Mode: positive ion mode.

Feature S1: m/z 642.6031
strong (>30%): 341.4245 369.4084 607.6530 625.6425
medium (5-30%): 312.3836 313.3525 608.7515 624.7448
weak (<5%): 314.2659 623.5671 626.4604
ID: Tentative composition C39H80NO5+. Some main peaks are unassigned, so the spectrum may be mixed. It comes off at 1520 s.

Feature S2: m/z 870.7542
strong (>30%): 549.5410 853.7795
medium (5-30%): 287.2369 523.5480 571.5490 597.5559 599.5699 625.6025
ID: Tentative composition C55H100NO6+. It comes off at 1639 s.
Peaks: 549.5410 C40H69+; 287.2369 C20H31O+

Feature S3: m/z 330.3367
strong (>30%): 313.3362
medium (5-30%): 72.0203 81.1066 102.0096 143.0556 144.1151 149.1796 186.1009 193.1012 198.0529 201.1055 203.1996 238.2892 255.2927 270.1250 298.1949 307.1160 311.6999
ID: Tentative composition C20H44NO2+. It comes off at 1562 s.

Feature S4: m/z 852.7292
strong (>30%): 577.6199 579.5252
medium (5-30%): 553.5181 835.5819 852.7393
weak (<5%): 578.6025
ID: The ion is C51H98NO8+. This scan alone may not settle the call. It comes off at 1559 s.

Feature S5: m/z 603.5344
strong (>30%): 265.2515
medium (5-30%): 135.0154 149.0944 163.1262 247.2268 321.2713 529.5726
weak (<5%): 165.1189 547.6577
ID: Tentative composition C39H71O4+. It comes off at 1526 s.

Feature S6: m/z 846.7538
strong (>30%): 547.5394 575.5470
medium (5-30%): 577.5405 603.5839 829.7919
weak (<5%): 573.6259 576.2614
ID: The ion is C53H100NO6+. This scan alone may not settle the call. It comes off at 1643 s.

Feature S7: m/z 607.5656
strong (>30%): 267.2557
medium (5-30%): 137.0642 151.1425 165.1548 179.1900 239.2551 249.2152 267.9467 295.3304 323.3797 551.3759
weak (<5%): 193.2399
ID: The ion is C39H75O4+. This scan alone may not settle the call. It comes off at 1526 s.

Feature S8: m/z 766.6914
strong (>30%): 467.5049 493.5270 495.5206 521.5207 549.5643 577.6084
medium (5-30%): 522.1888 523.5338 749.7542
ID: Tentative composition C47H92NO6+. This scan alone may not settle the call. It comes off at 1613 s.

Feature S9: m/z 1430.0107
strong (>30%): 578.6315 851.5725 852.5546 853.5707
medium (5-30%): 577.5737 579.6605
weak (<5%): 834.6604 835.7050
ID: Tentative composition C79H147O17P2+. Another ion of the same compound would help confirm this. Some main peaks are unassigned, so the spectrum may be mixed. It comes off at 1553 s.

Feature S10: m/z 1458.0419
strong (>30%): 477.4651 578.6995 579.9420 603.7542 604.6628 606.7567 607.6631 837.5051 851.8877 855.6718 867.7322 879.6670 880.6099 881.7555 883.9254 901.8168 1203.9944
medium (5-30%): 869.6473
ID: Tentative composition C81H151O17P2+. Another ion of the same compound would help confirm this. It comes off at 1561 s.

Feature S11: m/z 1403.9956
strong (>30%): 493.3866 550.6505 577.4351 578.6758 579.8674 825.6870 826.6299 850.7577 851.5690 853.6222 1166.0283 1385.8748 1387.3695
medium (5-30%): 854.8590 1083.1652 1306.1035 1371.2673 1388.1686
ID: Tentative composition C77H145O17P2+. Another ion of the same compound would help confirm this. Some main peaks are unassigned, so the spectrum may be mixed. It comes off at 1528 s.

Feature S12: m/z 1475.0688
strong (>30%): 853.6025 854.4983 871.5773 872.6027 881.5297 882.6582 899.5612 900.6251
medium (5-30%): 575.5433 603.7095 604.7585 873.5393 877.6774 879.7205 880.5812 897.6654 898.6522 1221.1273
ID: Tentative composition C81H154NO17P2+. Some main peaks are unassigned, so the spectrum may be mixed. It comes off at 1562 s.

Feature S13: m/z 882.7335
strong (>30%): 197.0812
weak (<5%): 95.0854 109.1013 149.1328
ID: Likely Ubiquinol, COc1c(O)c(C)c(CC=C(C)CCC=C(C)CCC=C(C)CCC=C(C)CCC=C(C)CCC=C(C)CCC=C(C)CCC=C(C)CCC=C(C)CCC=C(C)C)c(O)c1OC (C59H92O4, [M+NH4]+). Class: Prenol lipids. It comes off at 1569 s.
Peaks: 197.0812 C10H13O4+ (piece *Cc1c(C)c(O)c(OC)c(OC)c1O); 149.1328 C11H17+; 109.1013 C8H13+; 95.0854 C7H11+
Possible structures for C59H92O4 [M+NH4]+ (probability): Ubiquinol, COc1c(O)c(C)c(CC=C(C)CCC=C(C)CCC=C(C)CCC=C(C)CCC=C(C)CCC=C(C)CCC=C(C)CCC=C(C)CCC=C(C)CCC=C(C)C)c(O)c1OC, p=73%; something else, p=27%

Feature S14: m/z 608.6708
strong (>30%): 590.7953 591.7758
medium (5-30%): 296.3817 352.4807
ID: Reads as inorganic or metal-containing ion. This scan alone may not settle the call. It comes off at 1629 s.

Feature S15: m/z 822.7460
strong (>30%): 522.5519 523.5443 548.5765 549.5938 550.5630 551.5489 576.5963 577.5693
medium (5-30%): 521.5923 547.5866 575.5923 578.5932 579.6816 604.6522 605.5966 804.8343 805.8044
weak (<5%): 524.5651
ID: The ion is C51H98NO6+. What was isolated is the M+2 isotope of that ion. It comes off at 1645 s.

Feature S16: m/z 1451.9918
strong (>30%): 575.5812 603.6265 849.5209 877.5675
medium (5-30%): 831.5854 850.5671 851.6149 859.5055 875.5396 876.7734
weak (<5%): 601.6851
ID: Tentative composition C79H146NaO17P2+. This scan alone may not settle the call. Some main peaks are unassigned, so the spectrum may be mixed. It comes off at 1529 s.

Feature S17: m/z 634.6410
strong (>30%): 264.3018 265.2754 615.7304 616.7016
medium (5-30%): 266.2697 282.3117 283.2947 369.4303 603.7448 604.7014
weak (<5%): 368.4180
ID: Tentative composition C42H82NO2+. What was isolated is the M+2 isotope of that ion. It comes off at 1537 s.

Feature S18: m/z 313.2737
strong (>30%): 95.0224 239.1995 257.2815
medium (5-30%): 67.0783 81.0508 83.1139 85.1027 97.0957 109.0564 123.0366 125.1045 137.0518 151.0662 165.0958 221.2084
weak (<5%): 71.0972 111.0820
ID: The ion is C19H37O3+. This scan alone may not settle the call. It comes off at 1522 s.

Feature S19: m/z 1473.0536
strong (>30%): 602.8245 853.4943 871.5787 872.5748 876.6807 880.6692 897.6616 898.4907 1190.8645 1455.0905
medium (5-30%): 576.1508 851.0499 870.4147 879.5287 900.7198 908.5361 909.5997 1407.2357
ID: Tentative composition C81H152NO17P2+. Some main peaks are unassigned, so the spectrum may be mixed. It comes off at 1531 s.

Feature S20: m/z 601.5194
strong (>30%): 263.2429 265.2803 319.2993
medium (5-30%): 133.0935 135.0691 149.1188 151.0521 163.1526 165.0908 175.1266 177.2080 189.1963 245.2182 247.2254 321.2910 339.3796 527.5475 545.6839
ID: Tentative composition C39H69O4+. Some main peaks are unassigned, so the spectrum may be mixed. It comes off at 1534 s.

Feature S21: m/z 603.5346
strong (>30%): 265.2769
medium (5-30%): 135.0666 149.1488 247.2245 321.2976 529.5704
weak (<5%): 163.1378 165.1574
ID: Tentative composition C39H71O4+. Some main peaks are unassigned, so the spectrum may be mixed. It comes off at 1570 s.

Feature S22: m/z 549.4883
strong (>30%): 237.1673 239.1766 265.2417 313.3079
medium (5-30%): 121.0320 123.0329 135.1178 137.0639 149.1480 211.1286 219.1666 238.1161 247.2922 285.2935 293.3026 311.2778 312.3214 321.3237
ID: The ion is C35H65O4+. This scan alone may not settle the call. It comes off at 1648 s.

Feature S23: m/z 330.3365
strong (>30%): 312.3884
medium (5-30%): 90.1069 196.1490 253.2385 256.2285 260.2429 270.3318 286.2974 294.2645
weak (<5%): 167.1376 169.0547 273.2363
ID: Tentative composition C20H44NO2+. Some main peaks are unassigned, so the spectrum may be mixed. It comes off at 1594 s.

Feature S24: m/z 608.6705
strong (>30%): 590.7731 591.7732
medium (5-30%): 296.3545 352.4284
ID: Reads as inorganic or metal-containing ion. This scan alone may not settle the call. It comes off at 1637 s.

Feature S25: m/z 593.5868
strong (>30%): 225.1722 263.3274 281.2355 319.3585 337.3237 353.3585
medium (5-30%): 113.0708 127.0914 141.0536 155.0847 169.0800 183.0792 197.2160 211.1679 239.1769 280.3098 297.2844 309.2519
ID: Tentative composition C39H77O3+. Another ion of the same compound would help confirm this. Some main peaks are unassigned, so the spectrum may be mixed. It comes off at 1568 s.

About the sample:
Organism or sample type: Homo sapiens
Instrument: LTQ Orbitrap Velos
Material: cultured cells (lipid extract)
Strain: HEK293T cell line
Method: positive ion mode lipidomics, LC-MS/MS
Genotype: empty vector control
Data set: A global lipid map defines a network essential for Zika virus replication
Tags: lipidomics, Zika virus
